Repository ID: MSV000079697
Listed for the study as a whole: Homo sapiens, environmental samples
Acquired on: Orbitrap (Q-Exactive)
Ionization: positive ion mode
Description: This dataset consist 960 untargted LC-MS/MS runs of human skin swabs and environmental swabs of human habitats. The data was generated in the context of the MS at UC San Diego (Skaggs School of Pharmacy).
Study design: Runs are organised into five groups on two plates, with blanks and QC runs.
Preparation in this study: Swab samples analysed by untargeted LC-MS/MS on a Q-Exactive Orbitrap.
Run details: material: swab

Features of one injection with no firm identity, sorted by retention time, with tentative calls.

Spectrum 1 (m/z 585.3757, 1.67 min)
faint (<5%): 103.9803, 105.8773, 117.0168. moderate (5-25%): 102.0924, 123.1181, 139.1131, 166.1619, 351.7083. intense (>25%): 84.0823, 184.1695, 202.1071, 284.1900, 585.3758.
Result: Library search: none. Formula candidates: C30H53N2O9+, score 0.09. Fragments with one fitting formula: 139.1131 C9H15O+, 123.1181 C9H15+, 102.0924 C5H12NO+.

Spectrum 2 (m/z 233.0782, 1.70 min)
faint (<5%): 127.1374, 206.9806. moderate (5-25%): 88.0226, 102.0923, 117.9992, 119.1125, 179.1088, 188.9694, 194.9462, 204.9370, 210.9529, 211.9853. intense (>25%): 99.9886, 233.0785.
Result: Ion formula probably C11H14NaO4+. This ion alone may not settle the call.

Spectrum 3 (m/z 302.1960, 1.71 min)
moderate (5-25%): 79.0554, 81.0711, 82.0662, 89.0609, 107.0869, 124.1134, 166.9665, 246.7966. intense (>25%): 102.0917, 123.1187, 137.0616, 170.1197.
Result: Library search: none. No formula scored well. Fragments with one fitting formula: 124.1134 C8H14N+, 107.0869 C8H11+, 89.0609 C4H9O2+, 82.0662 C5H8N+, 81.0711 C6H9+, 79.0554 C6H7+.

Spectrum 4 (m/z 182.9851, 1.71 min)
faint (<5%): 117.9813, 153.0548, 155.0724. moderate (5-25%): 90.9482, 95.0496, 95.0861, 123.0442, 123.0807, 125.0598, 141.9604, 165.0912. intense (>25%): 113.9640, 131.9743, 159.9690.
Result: Likely iron adduct ion: FeC5H7N2O2+. This scan alone may not settle the call. Estimated probability 0.92.

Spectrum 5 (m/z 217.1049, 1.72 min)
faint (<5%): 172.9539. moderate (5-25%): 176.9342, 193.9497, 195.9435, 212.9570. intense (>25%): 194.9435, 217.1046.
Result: Reads as inorganic or metal-containing ion. Estimated probability 0.80.

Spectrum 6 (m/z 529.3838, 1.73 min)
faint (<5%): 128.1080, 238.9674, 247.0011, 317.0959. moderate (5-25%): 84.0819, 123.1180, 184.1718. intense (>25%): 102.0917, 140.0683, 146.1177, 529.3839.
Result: Likely formula C28H52N2O7 ([M+H]+, ion C28H53N2O7+). This scan alone may not settle the call. Estimated probability 0.84.
Fragment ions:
529.3839: C28H53N2O7+ precursor
146.1177: C7H16NO2+
128.1080: C7H14NO+
123.1180: C9H15+
102.0917: C5H12NO+
84.0819: C5H10N+

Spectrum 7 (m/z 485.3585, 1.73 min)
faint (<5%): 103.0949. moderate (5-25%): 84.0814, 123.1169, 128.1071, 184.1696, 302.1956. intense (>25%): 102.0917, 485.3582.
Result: Likely CC1(C)CC(OC(=O)CCC(=O)OC2CC(C)(C)N(CCO)C(C)(C)C2)CC(C)(C)N1CCO (C26H48N2O6, [M+H]+). Class: Piperidines. Estimated probability 0.72.
Candidates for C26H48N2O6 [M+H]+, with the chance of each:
CC1(C)CC(OC(=O)CCC(=O)OC2CC(C)(C)N(CCO)C(C)(C)C2)CC(C)(C)N1CCO 72%
CCON1C(C)(C)CC(OC(=O)CCC(=O)OC2CC(C)(C)N(OCC)C(C)(C)C2)CC1(C)C 4%
none of these 24%
Fragment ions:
485.3582: C26H49N2O6+ precursor
302.1956: C15H28NO5+
184.1696: C11H22NO+
128.1071: C7H14NO+
123.1169: C9H15+
102.0917: C5H12NO+
84.0814: C5H10N+ tetrahydropyridinium (piperidine type)

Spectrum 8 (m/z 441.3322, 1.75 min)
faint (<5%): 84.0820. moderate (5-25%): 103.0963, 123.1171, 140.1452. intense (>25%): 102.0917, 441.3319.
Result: Likely formula C24H44N2O5 ([M+H]+, ion C24H45N2O5+). Class: Piperidines. Estimated probability 0.90.
Candidates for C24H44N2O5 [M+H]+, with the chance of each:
CC1(C)CC(OC(=O)CCC(=O)OC2CC(C)(C)N(CCO)C(C)(C)C2)CC(C)(C)N1 (in silico) 16%
none of these 84%
Fragment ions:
441.3319: C24H45N2O5+ precursor
123.1171: C9H15+
102.0917: C5H12NO+
84.0820: C5H10N+

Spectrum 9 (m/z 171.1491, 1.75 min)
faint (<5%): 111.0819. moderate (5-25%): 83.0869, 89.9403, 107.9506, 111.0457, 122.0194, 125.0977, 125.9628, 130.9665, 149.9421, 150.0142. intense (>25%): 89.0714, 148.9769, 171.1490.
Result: Ion formula probably C9H19N2O+.

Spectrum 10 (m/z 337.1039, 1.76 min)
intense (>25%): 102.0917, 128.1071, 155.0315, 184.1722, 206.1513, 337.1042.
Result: Ion formula C18H18NaO5+; adduct and structure open. This ion alone may not settle the call. Much of the strong signal is not assigned to this ion.

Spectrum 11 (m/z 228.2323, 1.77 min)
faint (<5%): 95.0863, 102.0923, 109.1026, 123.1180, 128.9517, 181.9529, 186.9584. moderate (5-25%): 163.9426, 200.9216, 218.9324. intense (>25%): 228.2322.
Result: Reads as inorganic or metal-containing ion. Estimated probability 0.80.

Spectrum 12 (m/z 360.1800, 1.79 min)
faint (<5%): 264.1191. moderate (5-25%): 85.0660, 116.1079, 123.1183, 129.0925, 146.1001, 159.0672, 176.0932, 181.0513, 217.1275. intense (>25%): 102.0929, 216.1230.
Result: Ion formula probably C20H26NO5+. Estimated probability 0.57.
Candidates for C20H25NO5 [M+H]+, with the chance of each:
CC(C)NCC(COc1cccc2ccccc12)OC(=O)CCC(=O)O 34%
CC(C)NC(COC(=O)CCC(=O)O)COc1cccc2ccccc12 (in silico) 3%
CC(=O)OC(COc1cccc2ccccc12)CN(C(=O)CO)C(C)C (in silico) 3%
none of these 60%
Fragment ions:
216.1230: C10H18NO4+
181.0513: C9H9O4+
176.0932: C7H14NO4+
129.0925: C7H13O2+
123.1183: C9H15+
116.1079: C6H14NO+
85.0660: C5H9O+

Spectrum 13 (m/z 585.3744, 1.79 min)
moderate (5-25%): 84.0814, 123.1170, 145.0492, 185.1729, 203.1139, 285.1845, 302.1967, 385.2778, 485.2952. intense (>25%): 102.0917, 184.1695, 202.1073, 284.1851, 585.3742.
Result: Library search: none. No formula scored well. Fragments with one fitting formula: 123.1170 C9H15+, 84.0814 C5H10N+.

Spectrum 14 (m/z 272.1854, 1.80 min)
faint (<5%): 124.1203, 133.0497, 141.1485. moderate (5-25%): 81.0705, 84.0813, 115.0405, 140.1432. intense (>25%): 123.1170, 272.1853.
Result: [M+H]+ of C14H25NO4; a weak lead is COC(=O)CCC(=O)OC1CC(C)(C)NC(C)(C)C1 or something close to it. Estimated probability 0.51.
Candidates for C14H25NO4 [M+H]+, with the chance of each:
COC(=O)CCC(=O)OC1CC(C)(C)NC(C)(C)C1 28%
CC1(C)CC(OC(=O)CCCC(=O)O)CC(C)(C)N1 28%
none of these 44%
Fragment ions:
272.1853: C14H26NO4+ precursor
140.1432: C9H18N+
133.0497: C5H9O4+
123.1170: C9H15+
84.0813: C5H10N+
81.0705: C6H9+

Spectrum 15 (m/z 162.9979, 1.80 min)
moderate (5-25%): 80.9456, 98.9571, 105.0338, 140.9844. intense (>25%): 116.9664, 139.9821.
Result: Reads as inorganic or metal-containing ion. Estimated probability 0.80.

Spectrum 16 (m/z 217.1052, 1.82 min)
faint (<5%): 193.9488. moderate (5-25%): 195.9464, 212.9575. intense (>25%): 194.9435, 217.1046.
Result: Reads as inorganic or metal-containing ion. Estimated probability 0.80.

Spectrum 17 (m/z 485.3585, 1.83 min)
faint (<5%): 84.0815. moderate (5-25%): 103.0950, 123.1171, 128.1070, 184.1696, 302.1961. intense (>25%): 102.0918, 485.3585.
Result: Likely CC1(C)CC(OC(=O)CCC(=O)OC2CC(C)(C)N(CCO)C(C)(C)C2)CC(C)(C)N1CCO (C26H48N2O6, [M+H]+). Class: Piperidines. Estimated probability 0.72.
Candidates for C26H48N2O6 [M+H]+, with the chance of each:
CC1(C)CC(OC(=O)CCC(=O)OC2CC(C)(C)N(CCO)C(C)(C)C2)CC(C)(C)N1CCO 72%
CCON1C(C)(C)CC(OC(=O)CCC(=O)OC2CC(C)(C)N(OCC)C(C)(C)C2)CC1(C)C 4%
none of these 24%
Fragment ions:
485.3585: C26H49N2O6+ precursor
302.1961: C15H28NO5+
184.1696: C11H22NO+
128.1070: C7H14NO+
123.1171: C9H15+
102.0918: C5H12NO+
84.0815: C5H10N+ tetrahydropyridinium (piperidine type)

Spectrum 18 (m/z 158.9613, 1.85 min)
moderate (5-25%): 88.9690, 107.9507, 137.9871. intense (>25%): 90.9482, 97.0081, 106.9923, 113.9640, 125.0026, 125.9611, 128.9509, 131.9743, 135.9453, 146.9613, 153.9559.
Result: Reads as inorganic or metal-containing ion. Estimated probability 0.80.

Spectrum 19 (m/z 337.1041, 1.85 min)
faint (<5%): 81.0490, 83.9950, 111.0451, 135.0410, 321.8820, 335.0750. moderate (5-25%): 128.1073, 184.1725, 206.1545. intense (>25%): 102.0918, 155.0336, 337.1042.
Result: Ion formula C18H18NaO5+; adduct and structure open. This ion alone may not settle the call.

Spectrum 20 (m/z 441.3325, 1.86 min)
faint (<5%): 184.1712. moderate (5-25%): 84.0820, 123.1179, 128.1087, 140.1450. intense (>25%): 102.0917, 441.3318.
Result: Likely formula C24H44N2O5 ([M+H]+, ion C24H45N2O5+). This scan alone may not settle the call. Estimated probability 0.84.
Fragment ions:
441.3318: C24H45N2O5+ precursor
184.1712: C11H22NO+
123.1179: C9H15+
102.0917: C5H12NO+
84.0820: C5H10N+

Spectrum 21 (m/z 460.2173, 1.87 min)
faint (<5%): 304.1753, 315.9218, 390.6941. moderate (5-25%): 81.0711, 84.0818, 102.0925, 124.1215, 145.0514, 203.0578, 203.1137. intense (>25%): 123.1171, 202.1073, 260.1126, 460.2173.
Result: Ion formula probably C21H34NO10+. Estimated probability 0.58.
Candidates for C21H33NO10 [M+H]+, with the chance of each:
CC1(C)CC(OC(=O)CCC(=O)O)CC(C)(C)N1CCOC(=O)CCC(=O)OCC(=O)O (in silico) 11%
none of these 89%
Fragment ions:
460.2173: C21H34NO10+ precursor
304.1753: C14H26NO6+
260.1126: C11H18NO6+
203.0578: C11H9NO3+•
202.1073: C9H16NO4+
123.1171: C9H15+
102.0925: C5H12NO+
84.0818: C5H10N+
81.0711: C6H9+

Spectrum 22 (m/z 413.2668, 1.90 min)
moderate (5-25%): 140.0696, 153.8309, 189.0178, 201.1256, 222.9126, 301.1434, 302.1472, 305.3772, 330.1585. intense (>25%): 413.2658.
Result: [M+Na]+ of C24H38O4; a weak lead is Dioctyl Phthalate, CCCCCCCCOC(=O)c1ccccc1C(=O)OCCCCCCCC or something close to it.

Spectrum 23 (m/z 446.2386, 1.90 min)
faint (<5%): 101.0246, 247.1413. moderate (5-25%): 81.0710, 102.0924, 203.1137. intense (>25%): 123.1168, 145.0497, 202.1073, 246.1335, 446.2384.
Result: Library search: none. Formula candidates: C21H36NO9+, score 0.65. If C21H36NO9+: main product ions: 246.1335 C11H20NO5+, 202.1073 C9H16NO4+, 145.0497 C6H9O4+, 123.1168 C9H15+, 101.0246 C4H5O3+, 81.0710 C6H9+.

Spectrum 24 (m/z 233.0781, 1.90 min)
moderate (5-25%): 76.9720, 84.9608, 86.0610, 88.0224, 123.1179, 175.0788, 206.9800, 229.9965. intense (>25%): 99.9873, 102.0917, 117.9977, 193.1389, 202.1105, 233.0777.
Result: Ion formula C11H14NaO4+; adduct and structure open. This ion alone may not settle the call. Much of the strong signal is not assigned to this ion.

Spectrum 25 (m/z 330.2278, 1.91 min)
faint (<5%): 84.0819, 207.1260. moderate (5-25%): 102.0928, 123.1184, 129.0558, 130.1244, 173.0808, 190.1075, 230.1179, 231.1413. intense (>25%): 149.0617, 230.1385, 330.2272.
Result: Likely formula C17H31NO5 ([M+H]+, ion C17H32NO5+). Estimated probability 0.79.
Candidates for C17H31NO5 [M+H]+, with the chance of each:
CCOC(=O)CCC(=O)OCCN1C(C)(C)CC(O)CC1(C)C (in silico) 15%
CCOC(=O)CCC(=O)OC(C)N1C(C)(C)CC(O)CC1(C)C 9%
none of these 76%
Fragment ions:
330.2272: C17H32NO5+ precursor
230.1385: C11H20NO4+
190.1075: C8H16NO4+
173.0808: C8H13O4+
129.0558: C6H9O3+
102.0928: C5H12NO+
84.0819: C5H10N+

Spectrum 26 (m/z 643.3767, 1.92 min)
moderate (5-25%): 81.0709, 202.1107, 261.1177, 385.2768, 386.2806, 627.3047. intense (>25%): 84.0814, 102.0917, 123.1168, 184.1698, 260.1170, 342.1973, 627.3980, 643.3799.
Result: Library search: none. No formula scored well. Fragments with one fitting formula: 123.1168 C9H15+, 84.0814 C5H10N+, 81.0709 C6H9+.

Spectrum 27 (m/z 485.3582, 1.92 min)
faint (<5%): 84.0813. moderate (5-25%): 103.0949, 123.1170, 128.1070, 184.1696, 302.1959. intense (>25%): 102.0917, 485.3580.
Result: Likely CC1(C)CC(OC(=O)CCC(=O)OC2CC(C)(C)N(CCO)C(C)(C)C2)CC(C)(C)N1CCO (C26H48N2O6, [M+H]+). Class: Piperidines. Estimated probability 0.72.
Candidates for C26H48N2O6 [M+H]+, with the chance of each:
CC1(C)CC(OC(=O)CCC(=O)OC2CC(C)(C)N(CCO)C(C)(C)C2)CC(C)(C)N1CCO 72%
CCON1C(C)(C)CC(OC(=O)CCC(=O)OC2CC(C)(C)N(OCC)C(C)(C)C2)CC1(C)C 4%
none of these 24%
Fragment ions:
485.3580: C26H49N2O6+ precursor
302.1959: C15H28NO5+
184.1696: C11H22NO+
128.1070: C7H14NO+
123.1170: C9H15+
102.0917: C5H12NO+
84.0813: C5H10N+ tetrahydropyridinium (piperidine type)

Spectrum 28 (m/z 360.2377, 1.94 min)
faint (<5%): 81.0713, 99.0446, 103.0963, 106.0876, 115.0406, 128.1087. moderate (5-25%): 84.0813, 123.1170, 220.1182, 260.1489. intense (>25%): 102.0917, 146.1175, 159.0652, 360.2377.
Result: Likely formula C18H33NO6 ([M+H]+, ion C18H34NO6+). Class: Fatty Acyls. This scan alone may not settle the call. Estimated probability 0.92.
Candidates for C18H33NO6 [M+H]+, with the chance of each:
COC(=O)CCC(=O)OCCOCCN1C(C)(C)CC(O)CC1(C)C (in silico) 11%
COC(=O)CCC(=O)OC1CC(C)(C)N(OCC(C)(C)O)C(C)(C)C1 6%
none of these 83%
Fragment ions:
360.2377: C18H34NO6+ precursor
260.1489: C12H22NO5+
220.1182: C9H18NO5+
159.0652: C7H11O4+
146.1175: C7H16NO2+
123.1170: C9H15+
106.0876: C4H12NO2+
102.0917: C5H12NO+
99.0446: C5H7O2+
84.0813: C5H10N+

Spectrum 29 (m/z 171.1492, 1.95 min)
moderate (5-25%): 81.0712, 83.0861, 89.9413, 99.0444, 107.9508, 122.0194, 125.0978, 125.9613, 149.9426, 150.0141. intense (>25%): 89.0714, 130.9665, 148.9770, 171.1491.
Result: Ion formula probably C9H19N2O+. Much of the strong signal is not assigned to this ion.
